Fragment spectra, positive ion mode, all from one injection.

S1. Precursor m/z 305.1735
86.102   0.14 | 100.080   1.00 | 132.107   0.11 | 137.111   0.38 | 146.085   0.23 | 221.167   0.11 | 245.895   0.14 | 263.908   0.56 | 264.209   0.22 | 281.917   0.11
Best ion formula, uncertain: C13H25N2O6+. A better scan would help confirm this. Some main peaks are unassigned, so the spectrum may be mixed. It comes off at 2.2 min.

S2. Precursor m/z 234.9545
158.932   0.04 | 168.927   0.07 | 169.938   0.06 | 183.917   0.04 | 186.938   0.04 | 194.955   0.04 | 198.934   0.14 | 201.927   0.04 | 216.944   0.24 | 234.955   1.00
Reads as inorganic or metal-containing ion. It comes off at 2.2 min.

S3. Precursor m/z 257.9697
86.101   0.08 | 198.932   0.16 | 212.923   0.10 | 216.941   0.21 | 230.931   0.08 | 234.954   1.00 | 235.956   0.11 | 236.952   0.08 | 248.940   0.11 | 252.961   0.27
Reads as inorganic or metal-containing ion. It comes off at 2.2 min.

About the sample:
Source: Mus musculus
Acquired on: impact
Treatment: Trypanosoma cruzi infection (CL+Luc)
Method: LC-MS C18 positive ESI, maXis Impact
Latitude and longitude as deposited: 32.84 N, 117.26 W
Extract: 50% methanol
Infection phase: pre
Health: Chagas disease (infected)
Material: feces
Time: day 0 post-infection
